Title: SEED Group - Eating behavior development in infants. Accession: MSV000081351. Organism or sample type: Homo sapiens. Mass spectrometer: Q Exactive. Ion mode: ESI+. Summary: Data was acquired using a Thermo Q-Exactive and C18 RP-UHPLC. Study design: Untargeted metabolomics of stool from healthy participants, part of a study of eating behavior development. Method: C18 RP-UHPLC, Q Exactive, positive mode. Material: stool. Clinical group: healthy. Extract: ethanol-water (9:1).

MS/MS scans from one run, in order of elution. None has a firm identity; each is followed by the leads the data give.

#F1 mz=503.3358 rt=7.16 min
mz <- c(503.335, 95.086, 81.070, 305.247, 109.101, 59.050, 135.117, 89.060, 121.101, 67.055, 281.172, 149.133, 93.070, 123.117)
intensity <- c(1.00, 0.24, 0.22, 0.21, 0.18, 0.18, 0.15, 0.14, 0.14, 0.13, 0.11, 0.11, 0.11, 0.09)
ion <- c("C30H47O6+ precursor", "C7H11+", "C6H9+", "C20H33O2+", "C8H13+", "C3H7O+", "C10H15+", NA, NA, "C5H7+", NA, "C11H17+", "C7H9+", "C9H15+")
Which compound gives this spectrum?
Tentative composition C30H47O6+. Estimated probability 0.55.

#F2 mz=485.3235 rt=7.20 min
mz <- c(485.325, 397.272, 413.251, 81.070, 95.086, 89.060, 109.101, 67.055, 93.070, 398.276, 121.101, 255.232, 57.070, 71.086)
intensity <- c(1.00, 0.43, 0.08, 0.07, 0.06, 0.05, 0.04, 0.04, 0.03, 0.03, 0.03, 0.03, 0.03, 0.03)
ion <- c("C28H46NaO5+ precursor", NA, NA, "C6H9+", "C7H11+", NA, "C8H13+", "C5H7+", "C7H9+", NA, NA, "C16H31O2+", "C4H9+", "C5H11+")
Identity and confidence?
[M+Na]+ of C28H46O5; a weak lead is CC(CCC(=O)OCC=CCO)C1CCC2C3CCC4CC(O)CCC4(C)C3CC(O)C12C or something close to it. Another ion of the same compound would help confirm this. Estimated probability 0.70.

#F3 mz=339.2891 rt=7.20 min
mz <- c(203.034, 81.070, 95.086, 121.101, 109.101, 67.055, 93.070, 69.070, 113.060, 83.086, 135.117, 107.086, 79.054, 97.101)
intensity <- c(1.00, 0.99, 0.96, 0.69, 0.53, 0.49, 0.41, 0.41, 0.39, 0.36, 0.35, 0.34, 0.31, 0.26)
ion <- c(NA, "C6H9+", "C7H11+", NA, "C8H13+", "C5H7+", "C7H9+", "C5H9+", "C6H9O2+", "C6H11+", "C10H15+", "C8H11+", "C6H7+", "C7H13+")
Best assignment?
The ion is C21H39O3+. Estimated probability 1.00.
Candidates for C21H38O3 [M+H]+, with the chance of each: 1,2-dihydroxyhenicosa-12,15-dien-4-one, CCCCCC=CCC=CCCCCCCCC(=O)CC(O)CO, p=13%; not listed, p=87%

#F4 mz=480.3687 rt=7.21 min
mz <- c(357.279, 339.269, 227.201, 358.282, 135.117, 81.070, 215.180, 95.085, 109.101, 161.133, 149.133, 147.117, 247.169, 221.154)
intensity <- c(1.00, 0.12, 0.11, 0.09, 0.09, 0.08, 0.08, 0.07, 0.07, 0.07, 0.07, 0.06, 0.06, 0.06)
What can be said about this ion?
Tentative composition C28H50NO5+. Some main peaks are unassigned, so the spectrum may be mixed.

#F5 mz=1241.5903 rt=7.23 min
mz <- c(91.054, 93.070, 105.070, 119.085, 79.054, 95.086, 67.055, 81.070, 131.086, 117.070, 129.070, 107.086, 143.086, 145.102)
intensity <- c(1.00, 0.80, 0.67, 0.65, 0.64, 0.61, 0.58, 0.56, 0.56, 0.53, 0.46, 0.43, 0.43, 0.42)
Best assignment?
By mass alone: 145.102 C11H13+, 143.086 C11H11+, 131.086 C10H11+, 129.070 C10H9+, 119.085 C9H11+, 117.070 C9H9+, 107.086 C8H11+, 105.070 C8H9+, 95.086 C7H11+, 93.070 C7H9+, 91.054 C7H7+, 81.070 C6H9+, 79.054 C6H7+, 67.055 C5H7+. No confident formula. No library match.

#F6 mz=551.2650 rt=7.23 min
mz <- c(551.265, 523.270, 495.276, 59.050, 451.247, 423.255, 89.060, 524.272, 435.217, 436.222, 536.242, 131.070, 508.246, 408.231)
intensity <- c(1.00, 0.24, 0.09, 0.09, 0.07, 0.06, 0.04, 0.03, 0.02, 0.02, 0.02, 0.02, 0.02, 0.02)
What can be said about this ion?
Neutral losses: CO to 523.270. By mass alone: 89.060 C4H9O2+, 59.050 C3H7O+. Tentative formulas, best first: C32H39O8+ 0.25. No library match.

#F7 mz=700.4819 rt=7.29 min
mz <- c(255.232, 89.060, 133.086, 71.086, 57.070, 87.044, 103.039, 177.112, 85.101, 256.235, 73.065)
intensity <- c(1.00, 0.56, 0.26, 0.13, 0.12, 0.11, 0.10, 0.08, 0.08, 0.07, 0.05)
ion <- c("C16H31O2+", "C4H9O2+", "C6H13O3+", "C5H11+", "C4H9+", "C4H7O2+", "C4H7O3+", "C8H17O4+", "C6H13+", NA, "C4H9O+")
Which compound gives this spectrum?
C34H70NO13+; most likely C34H66O13 as [M+NH4]+. No structure assigned. Estimated probability 0.87.
Candidates for C34H66O13 [M+NH4]+, with the chance of each: CCCCCCCCCCCCCC(=O)OCCOCCOCCOCCOCCOCCOCCOCCOCCOCC(=O)O (in silico), p=22%; not listed, p=78%

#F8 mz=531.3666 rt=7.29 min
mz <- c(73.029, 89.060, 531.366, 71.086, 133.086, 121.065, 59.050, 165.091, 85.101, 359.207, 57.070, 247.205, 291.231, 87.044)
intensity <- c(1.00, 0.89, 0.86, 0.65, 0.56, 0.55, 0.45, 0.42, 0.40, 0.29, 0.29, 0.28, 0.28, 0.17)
ion <- c("C3H5O2+", NA, "C30H52NaO6+ precursor", "C5H11+", NA, "C8H9O+", "C3H7O+", "C10H13O2+", "C6H13+", NA, "C4H9+", "C17H27O+", "C19H31O2+", "C4H7O2+")
Identity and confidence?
C30H52NaO6+; most likely C30H52O6 as [M+Na]+. No structure assigned. Another ion of the same compound would help confirm this. Estimated probability 0.87.

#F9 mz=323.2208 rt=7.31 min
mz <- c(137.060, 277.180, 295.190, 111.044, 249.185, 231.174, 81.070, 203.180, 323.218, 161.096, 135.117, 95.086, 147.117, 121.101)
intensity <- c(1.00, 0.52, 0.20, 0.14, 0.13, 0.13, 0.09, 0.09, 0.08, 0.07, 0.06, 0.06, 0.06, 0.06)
ion <- c("C8H9O2+", "C17H25O3+", "C17H27O4+", "C6H7O2+", "C16H25O2+", "C16H23O+", "C6H9+", "C15H23+", "C19H31O4+ precursor", "C11H13O+", "C10H15+", "C7H11+", "C11H15+", NA)
Identity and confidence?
C19H31O4+; most likely C19H30O4 as [M+H]+. No structure assigned. Estimated probability 0.77.

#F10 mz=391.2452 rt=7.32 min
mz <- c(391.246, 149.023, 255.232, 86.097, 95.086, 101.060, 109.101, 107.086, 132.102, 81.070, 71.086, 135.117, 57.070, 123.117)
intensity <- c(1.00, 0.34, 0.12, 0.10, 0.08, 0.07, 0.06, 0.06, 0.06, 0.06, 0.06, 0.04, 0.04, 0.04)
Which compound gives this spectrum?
By mass alone: 135.117 C10H15+, 123.117 C9H15+, 109.101 C8H13+, 107.086 C8H11+, 95.086 C7H11+, 86.097 C5H12N+, 81.070 C6H9+, 71.086 C5H11+, 57.070 C4H9+. No confident formula. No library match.

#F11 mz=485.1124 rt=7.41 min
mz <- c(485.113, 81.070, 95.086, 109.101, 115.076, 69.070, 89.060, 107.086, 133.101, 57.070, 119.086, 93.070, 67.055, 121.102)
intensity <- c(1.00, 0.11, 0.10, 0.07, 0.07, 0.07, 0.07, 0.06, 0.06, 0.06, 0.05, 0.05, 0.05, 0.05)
ion <- c("C23H21F3N2NaO3S+ precursor", "C6H9+", "C7H11+", "C8H13+", "C6H11O2+", "C5H9+", NA, NA, "C10H13+", "C4H9+", NA, "C7H9+", "C5H7+", NA)
What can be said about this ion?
Tentative composition C23H21F3N2NaO3S+. Another ion of the same compound would help confirm this. Estimated probability 0.77.

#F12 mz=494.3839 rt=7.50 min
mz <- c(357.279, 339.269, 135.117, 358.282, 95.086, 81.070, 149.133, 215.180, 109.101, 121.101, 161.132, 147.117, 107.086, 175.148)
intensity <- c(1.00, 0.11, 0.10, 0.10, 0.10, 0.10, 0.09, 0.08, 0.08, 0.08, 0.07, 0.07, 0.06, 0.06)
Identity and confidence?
C29H52NO5+; most likely C29H48O5 as [M+NH4]+. No structure assigned. Some main peaks are unassigned, so the spectrum may be mixed.

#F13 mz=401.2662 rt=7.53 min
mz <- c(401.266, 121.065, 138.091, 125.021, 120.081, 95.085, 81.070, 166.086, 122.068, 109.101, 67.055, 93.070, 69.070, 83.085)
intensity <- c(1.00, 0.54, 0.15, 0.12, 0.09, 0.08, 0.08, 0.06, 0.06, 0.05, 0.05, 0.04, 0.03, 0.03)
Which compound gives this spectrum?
By mass alone: 120.081 C8H10N+, 109.101 C8H13+, 95.085 C7H11+, 93.070 C7H9+, 83.085 C6H11+, 81.070 C6H9+, 69.070 C5H9+, 67.055 C5H7+. No confident formula. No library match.

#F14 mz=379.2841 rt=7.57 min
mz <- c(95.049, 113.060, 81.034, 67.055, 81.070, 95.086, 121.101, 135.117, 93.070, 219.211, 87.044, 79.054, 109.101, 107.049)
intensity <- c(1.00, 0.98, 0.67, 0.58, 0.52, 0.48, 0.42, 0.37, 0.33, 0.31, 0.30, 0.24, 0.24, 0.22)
ion <- c("C6H7O+", "C6H9O2+", "C5H5O+", "C5H7+", "C6H9+", "C7H11+", NA, "C10H15+", "C7H9+", "C16H27+", "C4H7O2+", "C6H7+", "C8H13+", "C7H7O+")
Best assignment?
Tentative composition C23H39O4+. Estimated probability 0.51.
Candidates for C23H38O4 [M+H]+, with the chance of each: Persenone A, CCCCCC=CCC=CCCCCCC=CC(=O)CC(O)COC(C)=O, p=20%; not listed, p=80%

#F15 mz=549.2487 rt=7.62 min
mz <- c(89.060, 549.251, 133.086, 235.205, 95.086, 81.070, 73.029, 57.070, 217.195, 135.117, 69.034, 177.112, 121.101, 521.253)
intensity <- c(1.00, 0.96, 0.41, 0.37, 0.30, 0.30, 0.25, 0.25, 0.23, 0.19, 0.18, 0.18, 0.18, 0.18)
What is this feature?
Neutral losses: CO to 521.253. By mass alone: 135.117 C10H15+, 133.086 C6H13O3+, 95.086 C7H11+, 89.060 C4H9O2+, 81.070 C6H9+, 73.029 C3H5O2+, 69.034 C4H5O+, 57.070 C4H9+. Tentative formulas, best first: C32H37O8+ 0.48. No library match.

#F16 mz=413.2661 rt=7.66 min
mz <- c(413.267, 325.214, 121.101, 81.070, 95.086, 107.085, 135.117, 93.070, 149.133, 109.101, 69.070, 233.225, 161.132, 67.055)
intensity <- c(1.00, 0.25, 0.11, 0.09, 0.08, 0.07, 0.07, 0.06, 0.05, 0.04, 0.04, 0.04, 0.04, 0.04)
ion <- c("C24H38NaO4+ precursor", "C20H30NaO2+", NA, "C6H9+", "C7H11+", "C8H11+", "C10H15+", "C7H9+", "C11H17+", "C8H13+", "C5H9+", NA, "C12H17+", "C5H7+")
Which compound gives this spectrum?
Tentative composition C24H38NaO4+. Estimated probability 0.84.
Candidates for C24H38O4 [M+Na]+, with the chance of each: 3a,7k-chenodeoxy-cholic-acid, CC(CCC(=O)O)C1CCC2C3C(=O)CC4CC(O)CCC4(C)C3CCC12C, p=10%; not listed, p=90%

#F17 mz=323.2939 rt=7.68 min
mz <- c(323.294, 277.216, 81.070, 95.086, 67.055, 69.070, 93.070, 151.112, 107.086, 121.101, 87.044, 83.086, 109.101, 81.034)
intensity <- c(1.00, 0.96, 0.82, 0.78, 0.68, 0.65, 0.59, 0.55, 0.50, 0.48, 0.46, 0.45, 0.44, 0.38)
ion <- c("C21H39O2+ precursor", NA, "C6H9+", "C7H11+", "C5H7+", "C5H9+", "C7H9+", "C10H15O+", "C8H11+", NA, "C4H7O2+", "C6H11+", "C8H13+", "C5H5O+")
What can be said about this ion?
The ion is C21H39O2+. Estimated probability 1.00.

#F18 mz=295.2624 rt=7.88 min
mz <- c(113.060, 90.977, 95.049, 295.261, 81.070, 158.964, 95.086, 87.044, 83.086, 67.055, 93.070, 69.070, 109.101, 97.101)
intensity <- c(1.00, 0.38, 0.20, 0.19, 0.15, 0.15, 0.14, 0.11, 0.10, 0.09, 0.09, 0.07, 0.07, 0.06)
ion <- c("C6H9O2+", NA, "C6H7O+", "C19H35O2+ precursor", "C6H9+", NA, "C7H11+", "C4H7O2+", "C6H11+", "C5H7+", "C7H9+", "C5H9+", "C8H13+", "C7H13+")
What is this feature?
C19H35O2+; most likely C19H34O2 as [M+H]+. No structure assigned. Estimated probability 0.71.

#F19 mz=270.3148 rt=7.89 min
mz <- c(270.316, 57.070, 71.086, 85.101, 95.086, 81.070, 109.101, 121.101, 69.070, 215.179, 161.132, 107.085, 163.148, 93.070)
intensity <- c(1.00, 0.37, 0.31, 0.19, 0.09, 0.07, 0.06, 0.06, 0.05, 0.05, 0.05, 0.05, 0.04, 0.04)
ion <- c("C18H40N+ precursor", "C4H9+", "C5H11+", "C6H13+", NA, NA, NA, NA, "C5H9+", NA, NA, NA, NA, NA)
What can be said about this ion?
Tentative composition C18H40N+. Likely class: Organonitrogen compounds. This scan alone may not settle the call. Estimated probability 0.89.

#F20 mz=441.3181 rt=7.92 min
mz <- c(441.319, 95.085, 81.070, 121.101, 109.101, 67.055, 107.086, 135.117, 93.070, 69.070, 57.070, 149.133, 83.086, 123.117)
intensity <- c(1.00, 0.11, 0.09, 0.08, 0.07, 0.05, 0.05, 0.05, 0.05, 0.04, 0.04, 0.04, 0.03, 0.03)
ion <- c("C25H45O6+ precursor", "C7H11+", "C6H9+", NA, "C8H13+", "C5H7+", "C8H11+", "C10H15+", "C7H9+", "C5H9+", "C4H9+", "C11H17+", "C6H11+", "C9H15+")
Annotation?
Tentative composition C25H45O6+.

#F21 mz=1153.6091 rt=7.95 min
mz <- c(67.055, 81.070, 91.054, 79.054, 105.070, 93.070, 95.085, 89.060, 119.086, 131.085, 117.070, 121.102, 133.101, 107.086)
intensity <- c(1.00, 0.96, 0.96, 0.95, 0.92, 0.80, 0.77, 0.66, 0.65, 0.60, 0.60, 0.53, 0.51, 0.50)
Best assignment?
By mass alone: 133.101 C10H13+, 131.085 C10H11+, 119.086 C9H11+, 117.070 C9H9+, 107.086 C8H11+, 105.070 C8H9+, 95.085 C7H11+, 93.070 C7H9+, 91.054 C7H7+, 89.060 C4H9O2+, 81.070 C6H9+, 79.054 C6H7+, 67.055 C5H7+. No confident formula. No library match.

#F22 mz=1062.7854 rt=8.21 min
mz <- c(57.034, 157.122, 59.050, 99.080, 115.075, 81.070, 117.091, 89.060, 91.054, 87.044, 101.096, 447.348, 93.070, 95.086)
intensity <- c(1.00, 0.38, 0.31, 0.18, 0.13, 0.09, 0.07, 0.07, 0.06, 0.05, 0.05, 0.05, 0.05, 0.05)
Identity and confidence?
By mass alone: 157.122 C9H17O2+, 101.096 C6H13O+, 91.054 C7H7+, 89.060 C4H9O2+, 87.044 C4H7O2+, 81.070 C6H9+, 59.050 C3H7O+, 57.034 C3H5O+. No confident formula. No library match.

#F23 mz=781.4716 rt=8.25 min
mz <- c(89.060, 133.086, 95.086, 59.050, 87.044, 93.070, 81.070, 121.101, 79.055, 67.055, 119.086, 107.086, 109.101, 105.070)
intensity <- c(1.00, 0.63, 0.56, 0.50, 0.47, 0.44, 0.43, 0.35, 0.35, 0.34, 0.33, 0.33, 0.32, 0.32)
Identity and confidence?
By mass alone: 119.086 C9H11+, 109.101 C8H13+, 107.086 C8H11+, 105.070 C8H9+, 95.086 C7H11+, 93.070 C7H9+, 89.060 C4H9O2+, 87.044 C4H7O2+, 81.070 C6H9+, 79.055 C6H7+, 67.055 C5H7+, 59.050 C3H7O+. No confident formula. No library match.

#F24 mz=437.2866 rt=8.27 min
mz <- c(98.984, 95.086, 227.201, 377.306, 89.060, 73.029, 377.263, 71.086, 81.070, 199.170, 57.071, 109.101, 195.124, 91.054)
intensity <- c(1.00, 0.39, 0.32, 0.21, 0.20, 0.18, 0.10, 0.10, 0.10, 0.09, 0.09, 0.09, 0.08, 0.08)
ion <- c(NA, "C7H11+", "C14H27O2+", NA, NA, "C3H5O2+", NA, "C5H11+", "C6H9+", "C12H23O2+", "C4H9+", "C8H13+", "C8H19O5+", "C7H7+")
Annotation?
Tentative composition C23H42NaO6+. This scan alone may not settle the call. Estimated probability 0.68.
Candidates for C23H42O6 [M+Na]+, with the chance of each: CCCCCCCCCCCCCCC(OC(C)=O)C(COC(C)=O)OC(C)=O (in silico), p=4%; methyl 9,10-diacetyloxyoctadecanoate, CCCCCCCCC(OC(C)=O)C(CCCCCCCC(=O)OC)OC(C)=O, p=3%; not listed, p=93%

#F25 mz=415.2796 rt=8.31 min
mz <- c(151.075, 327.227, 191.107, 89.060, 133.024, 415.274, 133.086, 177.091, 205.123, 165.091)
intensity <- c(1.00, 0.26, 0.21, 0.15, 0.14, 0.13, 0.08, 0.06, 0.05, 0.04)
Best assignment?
By mass alone: 89.060 C4H9O2+. Tentative formulas, best first: C21H39N2O6+ 0.49. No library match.

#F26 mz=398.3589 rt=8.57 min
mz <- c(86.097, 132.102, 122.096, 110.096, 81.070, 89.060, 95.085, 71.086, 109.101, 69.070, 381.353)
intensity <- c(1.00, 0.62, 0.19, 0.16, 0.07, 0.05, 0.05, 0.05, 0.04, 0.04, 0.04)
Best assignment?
By mass alone: 122.096 C8H12N+, 110.096 C7H12N+, 89.060 C4H9O2+, 86.097 C5H12N+, 81.070 C6H9+. No confident formula. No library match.

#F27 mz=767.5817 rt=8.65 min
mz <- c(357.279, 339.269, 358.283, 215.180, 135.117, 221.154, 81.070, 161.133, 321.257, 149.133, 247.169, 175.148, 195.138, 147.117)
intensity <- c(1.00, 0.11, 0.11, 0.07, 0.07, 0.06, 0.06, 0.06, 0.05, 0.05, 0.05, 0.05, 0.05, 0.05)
ion <- c("C24H37O2+", "C24H35O+", NA, "C16H23+", "C10H15+", "C14H21O2+", "C6H9+", "C12H17+", "C24H33+", "C11H17+", "C16H23O2+", "C13H19+", "C12H19O2+", "C11H15+")
Annotation?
[M+H]+ of C48H78O7; a weak lead is CC(CCC(=O)OC1CCC2(C)C(CCC3C2CC(O)C2(C)C(C(C)CCC(=O)O)CCC32)C1)C1CCC2C3CCC4CC(O)CCC4(C)C3CC(O)C12C or something close to it. Likely class: Steroids and steroid derivatives. Estimated probability 0.51.

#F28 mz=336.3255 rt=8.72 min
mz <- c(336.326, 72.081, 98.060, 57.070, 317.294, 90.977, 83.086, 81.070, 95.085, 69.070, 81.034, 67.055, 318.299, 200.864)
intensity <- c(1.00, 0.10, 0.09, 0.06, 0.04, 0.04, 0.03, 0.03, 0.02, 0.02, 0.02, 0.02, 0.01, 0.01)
ion <- c("C22H42NO+ precursor", "C4H10N+", "C5H8NO+", "C4H9+", NA, NA, "C6H11+", "C6H9+", "C7H11+", "C5H9+", "C5H5O+", "C5H7+", NA, NA)
Which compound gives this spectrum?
Tentative composition C22H42NO+. Estimated probability 0.85.

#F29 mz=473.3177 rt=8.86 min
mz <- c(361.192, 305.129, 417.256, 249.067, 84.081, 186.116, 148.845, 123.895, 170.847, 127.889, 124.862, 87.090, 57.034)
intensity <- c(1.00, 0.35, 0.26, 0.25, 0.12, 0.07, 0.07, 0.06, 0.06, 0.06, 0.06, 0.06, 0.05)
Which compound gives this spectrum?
Neutral losses: C4H8 to 417.256. By mass alone: 84.081 C5H10N+. No confident formula. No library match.
